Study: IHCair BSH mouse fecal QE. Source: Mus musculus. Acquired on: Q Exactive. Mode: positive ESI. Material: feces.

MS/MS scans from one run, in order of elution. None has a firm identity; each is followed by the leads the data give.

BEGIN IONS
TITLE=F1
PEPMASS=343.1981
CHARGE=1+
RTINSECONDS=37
84.045 4
100.076 6 C5H10NO+
130.050 13 C5H8NO3+
147.077 49 C5H11N2O3+
197.129 9 C10H17N2O2+
215.140 3
227.103 10 C10H15N2O4+
244.130 100 C10H18N3O4+ (loss of C5H9NO)
326.171 29 C15H24N3O5+ (loss of NH3)
343.198 54 precursor
END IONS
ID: Tentatively Val-Pro-Gln, CC(C)C(N)C(=O)N1CCCC1C(=O)NC(CCC(N)=O)C(=O)O or a related isomer (C15H26N4O5, [M+H]+). Estimated probability 0.56.
Structure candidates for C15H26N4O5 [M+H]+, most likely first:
  Val-Pro-Gln, CC(C)C(N)C(=O)N1CCCC1C(=O)NC(CCC(N)=O)C(=O)O (56%)
  something else (44%)

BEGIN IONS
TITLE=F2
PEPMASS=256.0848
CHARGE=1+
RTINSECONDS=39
95.049 4
108.012 5 C2H6NO2S+
111.055 4
126.022 100 C2H8NO3S+
167.086 18
192.067 5
220.064 16 C8H14NO4S+ (loss of 2 H2O)
238.074 20 C8H16NO5S+ (loss of H2O)
238.108 4
256.082 27
END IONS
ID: [M+H]+ of C8H17NO6S, probably CC(C)(CO)C(O)C(=O)NCCS(=O)(=O)O. Class: Fatty Acyls. Estimated probability 0.73.
Structure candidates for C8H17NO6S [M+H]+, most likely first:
  CC(C)(CO)C(O)C(=O)NCCS(=O)(=O)O (73%)
  something else (27%)

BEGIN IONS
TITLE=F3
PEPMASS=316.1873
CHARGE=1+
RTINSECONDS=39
100.076 6 C5H10NO+
116.071 2
152.107 3
197.129 5 C10H17N2O2+
199.108 4 C9H15N2O3+
217.119 100 C9H17N2O4+ (loss of C5H9NO)
255.134 4
299.161 44 C14H23N2O5+ (loss of NH3)
316.187 38 precursor
END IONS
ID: Tentatively Val-Pro-Thr, CC(C)C(N)C(=O)N1CCCC1C(=O)NC(C(=O)O)C(C)O or a related isomer (C14H25N3O5, [M+H]+). Class: Carboxylic acids and derivatives. Estimated probability 0.50.

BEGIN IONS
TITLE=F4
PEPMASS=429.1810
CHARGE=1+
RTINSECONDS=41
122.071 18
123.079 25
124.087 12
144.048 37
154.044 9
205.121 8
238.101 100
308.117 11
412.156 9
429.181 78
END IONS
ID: Tentative formulas, best first: C18H29N4O6S+ (100% of fragment height). If right, neutral C18H28N4O6S, [M+H]+. Under C18H29N4O6S+: peaks explained: 412.156 C18H26N3O6S+, 308.117 C12H22NO6S+, 238.101 C11H16N3OS+, 154.044 C6H8N3S+, 144.048 C6H10NOS+, 124.087 C6H10N3+, 122.071 C6H8N3+. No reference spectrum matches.

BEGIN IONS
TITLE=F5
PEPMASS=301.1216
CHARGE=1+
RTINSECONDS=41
133.032 4
134.060 20 C8H8NO+
150.059 15 C5H12NO2S+
152.071 100 C8H10NO2+
301.123 11 precursor
END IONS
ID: Tentatively CSCCC(NCc1c(CO)cnc(C)c1O)C(=O)O (C13H20N2O4S, [M+H]+). Estimated probability 0.70.
Structure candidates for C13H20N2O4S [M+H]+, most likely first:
  CSCCC(NCc1c(CO)cnc(C)c1O)C(=O)O (70%)
  something else (30%)

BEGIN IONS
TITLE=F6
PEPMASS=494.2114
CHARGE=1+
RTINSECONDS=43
84.081 5 C5H10N+
120.081 3 C8H10N+
126.055 3 C6H8NO2+
127.087 6 C6H11N2O+
129.103 3 C6H13N2O+
199.108 23 C9H15N2O3+
231.081 14
287.209 3
353.168 6 C21H25N2OS+
494.211 100 precursor
END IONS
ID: Best ion formula, uncertain: C27H32N3O4S+. Estimated probability 0.52.
Structure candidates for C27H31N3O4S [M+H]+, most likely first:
  Cc1ccc(C(NC(=O)C2(c3ccc(N4CCS(=O)(=O)CC4)cn3)CC2)c2ccc(C)o2)c(C)c1 (12%)
  something else (88%)

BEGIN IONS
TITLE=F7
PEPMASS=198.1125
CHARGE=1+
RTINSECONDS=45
96.070 1
116.071 11 C5H10NO2+ (loss of C5H6O)
126.955 3
139.040 2 C7H7O3+ (loss of C3H9N)
152.070 5 C8H10NO2+ (loss of C2H6O)
164.890 2
170.082 3 C8H12NO3+ (loss of C2H4)
174.985 6
180.066 7
198.113 100 precursor
END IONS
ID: Best ion formula, uncertain: C10H16NO3+. Estimated probability 0.70.

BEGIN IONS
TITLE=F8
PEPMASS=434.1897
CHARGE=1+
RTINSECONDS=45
127.087 8 C6H11N2O+
169.097 20 C8H13N2O2+
201.069 13
257.198 3 C12H25N4O2+
272.143 3 C12H22N3O2S+
306.131 5 C12H24N3O2S2+
323.158 9 C12H27N4O2S2+
392.179 3 C15H30N5O3S2+ (loss of C2H2O)
416.179 6 C17H30N5O3S2+ (loss of H2O)
434.190 100 precursor
END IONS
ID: Ion C17H32N5O4S2+, likely [M+H]+ of C17H31N5O4S2; structure open. Class: Carboxylic acids and derivatives. Estimated probability 0.86.

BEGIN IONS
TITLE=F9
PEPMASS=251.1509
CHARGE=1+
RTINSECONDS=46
86.097 7 C5H12N+
100.039 3
110.071 69 C5H8N3+
150.059 3
152.082 100 C7H10N3O+ (loss of C5H9NO)
180.077 94 C8H10N3O2+ (loss of C4H9N)
251.152 27 precursor
END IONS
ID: Ion C12H19N4O2+, likely [M+H]+ of C12H18N4O2; structure open. Estimated probability 0.71.
Structure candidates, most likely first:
  CC(=O)NC(Cc1cnc[nH]1)C(=O)N1CCCC1 as [M+H]+ (in silico) (14%)
  CC(C)C(N)CC(=O)NC(Cc1cnc[nH]1)C(=O)O as [M+H-H2O]+ (4%)
  2-(3-aminohexanoylamino)-3-(1H-imidazol-5-yl)propanoic acid, CCCC(N)CC(=O)NC(Cc1cnc[nH]1)C(=O)O as [M+H-H2O]+ (4%)
  something else (78%)

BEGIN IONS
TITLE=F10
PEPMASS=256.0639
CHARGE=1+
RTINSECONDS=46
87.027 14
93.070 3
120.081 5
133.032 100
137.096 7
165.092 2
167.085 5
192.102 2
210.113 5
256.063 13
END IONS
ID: Tentative formulas, best first: C11H14NO4S+ (80% of fragment height). If right, neutral C11H13NO4S, [M+H]+. Under C11H14NO4S+: assigned ions: 137.096 C9H13O+, 133.032 C5H9O2S+, 120.081 C8H10N+, 87.027 C4H7S+. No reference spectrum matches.

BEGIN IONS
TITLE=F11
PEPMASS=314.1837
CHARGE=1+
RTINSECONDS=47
87.027 8
100.076 11 C5H10NO+
116.071 46 C5H10NO2+
133.032 51
139.087 11 C7H11N2O+
142.098 12 C6H12N3O+
201.180 9
217.130 10 C8H17N4O3+ (loss of C5H7NO)
255.134 22 C12H19N2O4+ (loss of CH5N3)
314.183 100 precursor
END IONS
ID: Ion C13H24N5O4+, likely [M+H]+ of C13H23N5O4; structure open. Class: Carboxylic acids and derivatives. Estimated probability 0.99.
Structure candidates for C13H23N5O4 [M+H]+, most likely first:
  NC(N)=NCCCCC(=O)NCC(=O)N1CCCC1C(=O)O (in silico) (20%)
  something else (80%)

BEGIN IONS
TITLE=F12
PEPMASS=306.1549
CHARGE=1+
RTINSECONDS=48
111.044 47 C6H7O2+
139.003 5
155.034 6 C7H7O4+
157.014 5 C6H5O5+
183.029 18
185.046 5
185.081 35 C9H13O4+
229.071 79 C10H13O6+ (loss of C3H11NO)
247.082 7 C10H15O7+ (loss of C3H9N)
306.155 100 precursor
END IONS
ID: Best ion formula, uncertain: C13H24NO7+. Estimated probability 0.81.

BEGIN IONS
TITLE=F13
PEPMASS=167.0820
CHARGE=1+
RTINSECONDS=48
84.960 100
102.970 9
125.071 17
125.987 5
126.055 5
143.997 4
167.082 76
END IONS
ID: Best ion formula, uncertain: C8H11N2O2+. This scan alone may not settle the call. Some main peaks are unassigned, so the spectrum may be mixed.

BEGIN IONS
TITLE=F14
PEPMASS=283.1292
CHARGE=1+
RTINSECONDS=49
119.050 4
123.045 4 C7H7O2+
136.076 45 C8H10NO+
140.107 5 C8H14NO+
165.055 50 C9H9O3+
182.081 100 C9H12NO3+
219.114 4 C12H15N2O2+ (loss of CH2O2 + H2O)
237.124 25 C12H17N2O3+ (loss of CH2O2)
265.118 13 C13H17N2O4+ (loss of H2O)
283.130 35 precursor
END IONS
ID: Tentatively Thr-Tyr, CC(O)C(N)C(=O)NC(Cc1ccc(O)cc1)C(=O)O or a related isomer (C13H18N2O5, [M+H]+). Class: Carboxylic acids and derivatives. Estimated probability 0.67.
Structure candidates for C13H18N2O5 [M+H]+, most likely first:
  Thr-Tyr, CC(O)C(N)C(=O)NC(Cc1ccc(O)cc1)C(=O)O (67%)
  something else (33%)

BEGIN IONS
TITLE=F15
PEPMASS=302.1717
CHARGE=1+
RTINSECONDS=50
84.081 3
86.097 3
116.071 10 C5H10NO2+
118.087 8 C5H12NO2+
133.032 3
157.097 90 C7H13N2O2+
185.092 48 C8H13N2O3+
215.140 100 C10H19N2O3+ (loss of C3H5NO2)
284.161 7 C13H22N3O4+ (loss of H2O)
302.171 35 precursor
END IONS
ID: Tentatively Ser-Pro-Val, CC(C)C(NC(=O)C1CCCN1C(=O)C(N)CO)C(=O)O or a related isomer (C13H23N3O5, [M+H]+). Class: Carboxylic acids and derivatives. Estimated probability 0.70.
Structure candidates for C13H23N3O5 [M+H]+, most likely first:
  Ser-Pro-Val, CC(C)C(NC(=O)C1CCCN1C(=O)C(N)CO)C(=O)O (70%)
  something else (30%)

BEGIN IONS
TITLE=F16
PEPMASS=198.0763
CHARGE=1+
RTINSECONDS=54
81.034 1 C5H5O+
114.055 4 C5H8NO2+ (piece *N1CCCC1C(=O)O)
116.071 5 C5H10NO2+ (piece *N1CCCC1C(=O)O)
124.076 12 C7H10NO+ (loss of C2H2O3)
126.955 1
152.071 5 C8H10NO2+ (loss of CH2O2)
170.081 12 C8H12NO3+ (loss of CO)
174.985 2
180.065 1 C9H10NO3+ (loss of H2O)
198.076 100 precursor
END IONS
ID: [M+H-H2O]+ of C9H13NO5, probably Succinyl-L-proline, O=C(O)CCC(=O)N1CCCC1C(=O)O. Estimated probability 0.81.
Structure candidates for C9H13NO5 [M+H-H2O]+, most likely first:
  Succinyl-L-proline, O=C(O)CCC(=O)N1CCCC1C(=O)O (81%)
  something else (19%)

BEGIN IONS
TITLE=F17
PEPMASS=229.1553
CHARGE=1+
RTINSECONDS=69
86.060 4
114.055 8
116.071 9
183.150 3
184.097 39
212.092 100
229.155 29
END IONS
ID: Ion C11H21N2O3+, likely [M+H]+ of C11H20N2O3; structure open. Some main peaks are unassigned, so the spectrum may be mixed.

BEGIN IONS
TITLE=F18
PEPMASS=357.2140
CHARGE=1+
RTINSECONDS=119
84.081 8 C5H10N+
86.097 35 C5H12N+
129.103 6 C6H13N2O+
130.050 13 C5H8NO3+
147.077 43 C5H11N2O3+
183.150 14 C10H19N2O+
211.144 18 C11H19N2O2+
227.103 7 C10H15N2O4+
244.130 100 C10H18N3O4+
357.215 12 precursor
END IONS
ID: Tentatively Ile-Pro-Gln, CCC(C)C(N)C(=O)N1CCCC1C(=O)NC(CCC(N)=O)C(=O)O or a related isomer (C16H28N4O5, [M+H]+). Estimated probability 0.51.
Structure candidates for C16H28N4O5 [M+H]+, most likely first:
  Ile-Pro-Gln, CCC(C)C(N)C(=O)N1CCCC1C(=O)NC(CCC(N)=O)C(=O)O (12%)
  Leu-Pro-Gln, CC(C)CC(N)C(=O)N1CCCC1C(=O)NC(CCC(N)=O)C(=O)O (12%)
  something else (76%)

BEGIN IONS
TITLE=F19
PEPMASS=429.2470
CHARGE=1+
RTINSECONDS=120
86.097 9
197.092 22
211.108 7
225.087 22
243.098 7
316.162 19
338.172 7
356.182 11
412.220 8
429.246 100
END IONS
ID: Mass differences fit NH3 to 412.220. Small ions: 86.097 C5H12N+. Commonly read as 86.097 (leucine or isoleucine immonium), though other structures fit. No formula scored well. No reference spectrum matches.

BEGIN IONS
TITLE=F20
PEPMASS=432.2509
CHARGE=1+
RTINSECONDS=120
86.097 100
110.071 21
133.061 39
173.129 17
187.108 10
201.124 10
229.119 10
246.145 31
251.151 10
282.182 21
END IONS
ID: Small ions: 173.129 C8H17N2O2+, 110.071 C5H8N3+, 86.097 C5H12N+. Commonly read as 110.071 (histidine immonium), 86.097 (leucine or isoleucine immonium), though other structures fit. Tentative formulas, best first: C23H34N3O5+ (97% of fragment height). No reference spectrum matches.

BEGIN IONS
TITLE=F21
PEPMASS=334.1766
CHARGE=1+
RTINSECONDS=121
84.081 25 C5H10N+
86.097 86 C5H12N+
120.081 22 C8H10N+
129.103 18 C6H13N2O+
136.076 18 C8H10NO+
173.129 25 C8H17N2O2+
175.087 58 C10H11N2O+
217.137 25
221.092 100 C11H13N2O3+
334.177 26 precursor
END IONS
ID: Ion C17H24N3O4+, likely [M+H]+ of C17H23N3O4; structure open. Class: Carboxylic acids and derivatives. This scan alone may not settle the call. Estimated probability 0.80.

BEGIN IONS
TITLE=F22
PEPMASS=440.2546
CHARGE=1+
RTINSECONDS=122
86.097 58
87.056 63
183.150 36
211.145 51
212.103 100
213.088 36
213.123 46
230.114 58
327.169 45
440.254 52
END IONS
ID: Small ions: 87.056 C3H7N2O+, 86.097 C5H12N+. Commonly read as 86.097 (leucine or isoleucine immonium), though other structures fit. No formula scored well. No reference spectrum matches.

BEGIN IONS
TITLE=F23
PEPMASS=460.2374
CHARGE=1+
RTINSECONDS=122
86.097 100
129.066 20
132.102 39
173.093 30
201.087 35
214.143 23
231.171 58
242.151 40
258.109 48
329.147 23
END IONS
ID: Small ions: 173.093 C7H13N2O3+, 132.102 C6H14NO2+, 129.066 C5H9N2O2+, 86.097 C5H12N+. Commonly read as 86.097 (leucine or isoleucine immonium), though other structures fit. No formula scored well. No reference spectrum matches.

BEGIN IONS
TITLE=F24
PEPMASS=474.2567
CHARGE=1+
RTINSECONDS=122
86.097 98 C5H12N+
148.061 18 C5H10NO4+
155.118 13 C8H15N2O+
183.113 19 C9H15N2O2+
200.140 100 C9H18N3O2+
201.124 15 C9H17N2O3+
228.135 45 C10H18N3O3+
229.119 14 C10H17N2O4+
247.129 41 C10H19N2O5+
327.203 20
END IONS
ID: Best ion formula, uncertain: C20H36N5O8+. This scan alone may not settle the call. Estimated probability 0.70.

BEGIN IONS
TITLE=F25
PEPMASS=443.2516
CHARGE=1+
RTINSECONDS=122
116.071 78 C5H10NO2+
153.139 17 C9H17N2+
181.134 59 C10H17N2O+
199.144 32 C10H19N2O2+
201.124 19 C9H17N2O3+
227.103 97 C10H15N2O4+
229.119 25 C10H17N2O4+
282.182 18 C14H24N3O3+
328.187 46 C15H26N3O5+
443.252 100 precursor
END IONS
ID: Ion C20H35N4O7+, likely [M+H]+ of C20H34N4O7; structure open. Class: Carboxylic acids and derivatives. Estimated probability 0.82.

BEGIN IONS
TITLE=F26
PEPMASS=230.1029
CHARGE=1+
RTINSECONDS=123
87.044 10 C4H7O2+ (piece *CCCC(=O)O)
115.039 7 C5H7O3+ (piece *C(=O)CCCC(=O)O)
116.071 13 C5H10NO2+ (piece *N1CCCC1C(=O)O)
184.097 55 C9H14NO3+ (loss of CH2O2)
212.092 100 C10H14NO4+ (loss of H2O)
230.103 7 precursor
END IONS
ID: [M+H]+ of C10H15NO5, probably 1-(4-carboxybutanoyl)pyrrolidine-2-carboxylic acid, O=C(O)CCCC(=O)N1CCCC1C(=O)O. Class: Carboxylic acids and derivatives. Estimated probability 0.72.
Structure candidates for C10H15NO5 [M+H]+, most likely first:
  1-(4-carboxybutanoyl)pyrrolidine-2-carboxylic acid, O=C(O)CCCC(=O)N1CCCC1C(=O)O (72%)
  1-[(3R)-3-carboxybutanoyl]pyrrolidine-2-carboxylic acid, CC(CC(=O)N1CCCC1C(=O)O)C(=O)O (3%)
  something else (25%)

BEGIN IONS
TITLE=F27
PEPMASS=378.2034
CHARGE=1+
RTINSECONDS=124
100.076 11 C5H10NO+
116.071 64 C5H10NO2+
136.076 100 C8H10NO+
147.044 14 C9H7O2+
215.139 19 C10H19N2O3+
217.134 10 C13H17N2O+
246.113 26 C14H16NO3+
263.139 88 C14H19N2O3+
279.134 64 C14H19N2O4+ (loss of C5H9NO)
378.204 18 precursor
END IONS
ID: Tentatively Val-Tyr-Pro, CC(C)C(N)C(=O)NC(Cc1ccc(O)cc1)C(=O)N1CCCC1C(=O)O or a related isomer (C19H27N3O5, [M+H]+). Class: Carboxylic acids and derivatives. Estimated probability 0.52.
Structure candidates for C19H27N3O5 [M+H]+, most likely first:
  Val-Tyr-Pro, CC(C)C(N)C(=O)NC(Cc1ccc(O)cc1)C(=O)N1CCCC1C(=O)O (13%)
  NCCCCC(=O)NC(Cc1ccc(O)cc1)C(=O)N1CCCC1C(=O)O (in silico) (11%)
  Tyr-Val-Pro, CC(C)C(NC(=O)C(N)Cc1ccc(O)cc1)C(=O)N1CCCC1C(=O)O (7%)
  something else (69%)

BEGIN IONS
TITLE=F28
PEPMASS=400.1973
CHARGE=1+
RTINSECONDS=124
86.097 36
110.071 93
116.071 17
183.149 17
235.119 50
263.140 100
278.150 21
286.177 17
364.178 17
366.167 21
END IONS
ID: Small ions: 116.071 C5H10NO2+, 110.071 C5H8N3+, 86.097 C5H12N+. Commonly read as 110.071 (histidine immonium), though other structures fit. No formula scored well. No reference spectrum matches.

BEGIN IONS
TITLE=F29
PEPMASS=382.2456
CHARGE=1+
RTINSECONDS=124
86.097 38 C5H12N+
110.071 100 C5H8N3+
166.061 29 C7H8N3O2+
173.129 52 C8H17N2O2+
178.134 19 C10H16N3+
223.156 42 C11H19N4O+
234.124 26 C12H16N3O2+
251.151 96 C12H19N4O2+
269.161 41 C12H21N4O3+
382.245 23 precursor
END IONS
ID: Tentatively CCC(C)C(NC(=O)C(NC(=O)C(N)Cc1cnc[nH]1)C(C)CC)C(=O)O or a related isomer (C18H31N5O4, [M+H]+). Class: Polypeptides. Estimated probability 0.52.
Structure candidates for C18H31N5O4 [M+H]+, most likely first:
  CC(C)CC(NC(=O)C(CC(C)C)NC(=O)C(N)Cc1cnc[nH]1)C(=O)O (16%)
  CCC(C)C(NC(=O)C(CC(C)C)NC(=O)C(N)Cc1cnc[nH]1)C(=O)O (8%)
  CCC(C)C(NC(=O)C(NC(=O)C(N)Cc1cnc[nH]1)C(C)CC)C(=O)O (8%)
  CCC(C)C(NC(=O)C(N)Cc1cnc[nH]1)C(=O)NC(CC(C)C)C(=O)O (6%)
  something else (62%)

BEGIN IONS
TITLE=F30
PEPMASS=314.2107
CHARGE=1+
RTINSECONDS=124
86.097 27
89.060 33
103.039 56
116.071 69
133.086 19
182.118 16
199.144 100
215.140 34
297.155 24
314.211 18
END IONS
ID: Small ions: 116.071 C5H10NO2+, 103.039 C4H7O3+, 89.060 C4H9O2+, 86.097 C5H12N+. Commonly read as 89.060 (polyethylene glycol unit), 86.097 (leucine or isoleucine immonium), though other structures fit. No formula scored well. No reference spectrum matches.

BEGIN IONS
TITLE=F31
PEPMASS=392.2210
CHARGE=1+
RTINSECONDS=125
86.097 35 C5H12N+
116.071 78 C5H10NO2+
120.081 33 C8H10N+
136.076 89 C8H10NO+
147.044 25 C9H7O2+
149.024 21 C8H5O3+
249.160 33 C14H21N2O2+
260.128 100 C15H18NO3+
277.155 86 C15H21N2O3+
392.223 27 precursor
END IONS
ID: Tentatively Leu-Tyr-Pro, CC(C)CC(N)C(=O)NC(Cc1ccc(O)cc1)C(=O)N1CCCC1C(=O)O or a related isomer (C20H29N3O5, [M+H]+). Class: Carboxylic acids and derivatives. Estimated probability 0.51.
Structure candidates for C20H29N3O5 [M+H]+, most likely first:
  Leu-Tyr-Pro, CC(C)CC(N)C(=O)NC(Cc1ccc(O)cc1)C(=O)N1CCCC1C(=O)O (8%)
  Ile-Tyr-Pro, CCC(C)C(N)C(=O)NC(Cc1ccc(O)cc1)C(=O)N1CCCC1C(=O)O (5%)
  Tyr-Ile-Pro, CCC(C)C(NC(=O)C(N)Cc1ccc(O)cc1)C(=O)N1CCCC1C(=O)O (4%)
  Tyr-Leu-Pro, CC(C)CC(NC(=O)C(N)Cc1ccc(O)cc1)C(=O)N1CCCC1C(=O)O (4%)
  NCCCCCC(=O)NC(Cc1ccc(O)cc1)C(=O)N1CCCC1C(=O)O (in silico) (3%)
  something else (76%)

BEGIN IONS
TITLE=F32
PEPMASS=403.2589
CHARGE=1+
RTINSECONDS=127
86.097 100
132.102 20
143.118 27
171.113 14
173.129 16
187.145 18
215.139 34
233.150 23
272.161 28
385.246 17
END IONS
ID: Tentative formulas, best first: C23H35N2O4+ (89% of fragment height). If right, neutral C23H34N2O4, [M+H]+. Under C23H35N2O4+: fragments: 233.150 C10H21N2O4+, 215.139 C10H19N2O3+, 187.145 C9H19N2O2+, 173.129 C8H17N2O2+, 171.113 C8H15N2O2+, 143.118 C7H15N2O+, 132.102 C6H14NO2+, 86.097 C5H12N+. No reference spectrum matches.

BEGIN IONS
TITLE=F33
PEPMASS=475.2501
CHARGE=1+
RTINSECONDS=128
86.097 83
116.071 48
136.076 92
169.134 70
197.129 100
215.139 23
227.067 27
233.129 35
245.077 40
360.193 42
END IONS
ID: Small ions: 169.134 C9H17N2O+, 136.076 C8H10NO+, 116.071 C5H10NO2+, 86.097 C5H12N+. Commonly read as 136.076 (tyrosine immonium), 86.097 (leucine or isoleucine immonium), though other structures fit. No formula scored well. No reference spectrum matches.

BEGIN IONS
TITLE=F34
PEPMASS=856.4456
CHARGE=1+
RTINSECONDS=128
86.097 14 C5H12N+
155.082 56 C7H11N2O2+
186.124 18 C8H16N3O2+
197.129 13 C10H17N2O2+
256.130 16
284.124 100 C12H18N3O5+
369.215 16
397.209 31
496.277 12
643.331 46
END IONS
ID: Ion C37H62N9O14+, likely [M+H]+ of C37H61N9O14; structure open. This scan alone may not settle the call. Estimated probability 0.72.
